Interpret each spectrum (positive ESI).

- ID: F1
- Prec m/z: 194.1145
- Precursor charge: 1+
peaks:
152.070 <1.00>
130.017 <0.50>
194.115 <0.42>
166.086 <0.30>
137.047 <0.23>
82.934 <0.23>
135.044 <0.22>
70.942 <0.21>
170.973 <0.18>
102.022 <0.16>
Best ion formula, uncertain: C9H17NNaO2+. Another ion of the same compound would help confirm this. Much of the strong signal is not assigned to this ion. Retention 7.4 min.

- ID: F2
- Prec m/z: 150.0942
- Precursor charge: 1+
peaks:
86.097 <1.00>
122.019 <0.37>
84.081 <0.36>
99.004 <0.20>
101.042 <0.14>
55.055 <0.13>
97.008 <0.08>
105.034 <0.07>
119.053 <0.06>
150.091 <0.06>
Best ion formula, uncertain: C6H16NOS+. The call may need more than this one scan. Confidence 0.80. Retention 8.1 min.

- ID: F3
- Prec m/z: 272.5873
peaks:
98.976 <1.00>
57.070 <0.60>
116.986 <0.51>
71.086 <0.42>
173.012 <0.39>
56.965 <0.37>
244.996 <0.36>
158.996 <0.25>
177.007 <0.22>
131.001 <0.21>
By mass alone: 71.086 C5H11+, 57.070 C4H9+. Retention 10.5 min.

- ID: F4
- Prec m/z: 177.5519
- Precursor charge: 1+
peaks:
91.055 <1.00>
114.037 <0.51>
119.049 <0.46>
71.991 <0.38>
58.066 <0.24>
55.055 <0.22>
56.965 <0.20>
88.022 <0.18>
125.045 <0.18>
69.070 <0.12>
Not annotated. Retention 11.2 min.

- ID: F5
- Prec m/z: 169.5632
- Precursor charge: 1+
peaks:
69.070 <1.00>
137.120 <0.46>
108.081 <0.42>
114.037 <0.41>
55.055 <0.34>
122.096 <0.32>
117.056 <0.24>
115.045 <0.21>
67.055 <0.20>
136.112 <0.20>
No confident match or formula. Retention 11.2 min.

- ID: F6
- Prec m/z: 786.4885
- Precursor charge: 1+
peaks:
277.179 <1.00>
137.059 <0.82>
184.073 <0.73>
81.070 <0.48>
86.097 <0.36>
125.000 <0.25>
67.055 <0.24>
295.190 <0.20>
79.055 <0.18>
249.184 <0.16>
By mass alone: 86.097 C5H12N+, 81.070 C6H9+, 79.055 C6H7+, 67.055 C5H7+. Retention 12.8 min.

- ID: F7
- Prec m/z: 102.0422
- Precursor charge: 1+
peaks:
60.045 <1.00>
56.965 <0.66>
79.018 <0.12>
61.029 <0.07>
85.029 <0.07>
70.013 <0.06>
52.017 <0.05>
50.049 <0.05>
By mass alone: 61.029 C2H5O2+, 60.045 C2H6NO+. Retention 13.1 min.

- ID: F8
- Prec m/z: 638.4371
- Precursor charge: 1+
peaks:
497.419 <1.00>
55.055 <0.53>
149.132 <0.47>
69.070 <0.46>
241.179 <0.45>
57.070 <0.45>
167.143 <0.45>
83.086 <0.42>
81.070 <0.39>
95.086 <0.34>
Main product ions: 241.179 C14H25O3+, 149.132 C11H17+, 69.070 C5H9+, 55.055 C4H7+. Composition C32H65NO9P+; not identified further. Likely class: Glycerophospholipids. Confidence 0.99. Retention 13.7 min.

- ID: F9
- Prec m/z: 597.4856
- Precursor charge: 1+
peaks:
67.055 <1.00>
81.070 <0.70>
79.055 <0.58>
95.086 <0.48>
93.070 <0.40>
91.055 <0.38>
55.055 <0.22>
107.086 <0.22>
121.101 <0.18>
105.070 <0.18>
Best ion formula, uncertain: C39H65O4+. Retention 14.2 min.

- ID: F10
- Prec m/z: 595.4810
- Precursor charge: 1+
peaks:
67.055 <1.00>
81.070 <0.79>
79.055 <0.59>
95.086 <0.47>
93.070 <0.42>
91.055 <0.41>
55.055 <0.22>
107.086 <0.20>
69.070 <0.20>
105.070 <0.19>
Tentative formulas, best first: C38H63N2O3+ 0.44. By mass alone: 107.086 C8H11+, 95.086 C7H11+, 93.070 C7H9+, 91.055 C7H7+, 81.070 C6H9+, 79.055 C6H7+, 67.055 C5H7+, 55.055 C4H7+. Retention 14.4 min.

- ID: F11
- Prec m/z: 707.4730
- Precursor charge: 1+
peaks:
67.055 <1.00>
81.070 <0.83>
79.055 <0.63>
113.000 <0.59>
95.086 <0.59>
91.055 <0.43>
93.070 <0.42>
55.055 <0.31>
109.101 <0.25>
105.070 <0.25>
By mass alone: 109.101 C8H13+, 95.086 C7H11+, 93.070 C7H9+, 91.055 C7H7+, 81.070 C6H9+, 79.055 C6H7+, 67.055 C5H7+, 55.055 C4H7+. Retention 14.6 min.

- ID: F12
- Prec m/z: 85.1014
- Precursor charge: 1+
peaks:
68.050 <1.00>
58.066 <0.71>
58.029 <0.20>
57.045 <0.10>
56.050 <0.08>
No annotation. Retention 15.0 min.

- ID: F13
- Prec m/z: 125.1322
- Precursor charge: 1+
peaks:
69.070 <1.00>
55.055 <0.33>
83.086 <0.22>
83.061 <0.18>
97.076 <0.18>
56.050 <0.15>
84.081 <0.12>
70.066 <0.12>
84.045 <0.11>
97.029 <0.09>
Precursor loses C3H6 to 83.086, C4H8 to 69.070. By mass alone: 83.086 C6H11+, 69.070 C5H9+, 55.055 C4H7+. Retention 15.0 min.

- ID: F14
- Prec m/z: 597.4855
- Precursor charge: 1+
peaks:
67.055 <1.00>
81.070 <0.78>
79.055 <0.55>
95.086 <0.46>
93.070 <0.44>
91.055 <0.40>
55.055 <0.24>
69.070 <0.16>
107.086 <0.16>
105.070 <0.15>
Best ion formula, uncertain: C39H65O4+. Retention 15.2 min.

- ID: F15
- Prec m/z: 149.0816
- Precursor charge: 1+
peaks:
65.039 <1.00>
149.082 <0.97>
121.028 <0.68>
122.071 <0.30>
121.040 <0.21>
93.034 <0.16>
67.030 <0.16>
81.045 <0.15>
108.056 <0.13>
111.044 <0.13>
C7H9N4+; most likely C7H8N4 as [M+H]+. No structure assigned. Confidence 0.84. Retention 15.3 min.
Possible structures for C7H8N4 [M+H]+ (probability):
- 5,7-dimethyl-[1,2,4]triazolo[1,5-a]pyrimidine, Cc1cc(C)n2ncnc2n1: 0.10
- (4,6-Dimethylpyrimidin-2-yl)cyanamide, Cc1cc(C)nc(NC#N)n1: 0.06
- 5,7-Dimethyl-[1,2,4]triazolo[4,3-a]pyrimidine, Cc1cc(C)n2cnnc2n1: 0.04
- not listed: 0.80

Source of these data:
Organism: Arabidopsis thaliana
MS platform: Q Exactive
Preparation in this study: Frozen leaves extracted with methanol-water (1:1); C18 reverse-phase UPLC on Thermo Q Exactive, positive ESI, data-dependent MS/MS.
Run details: method: C18 reverse phase, positive ESI, Q Exactive; time: 1 h after wounding; genotype: wild type (Col); extract: methanol-water (1:1); treatment: wounding; material: leaves; setting: far-red enriched light
Project: Athaliana WT mutant 0-6h positive mode
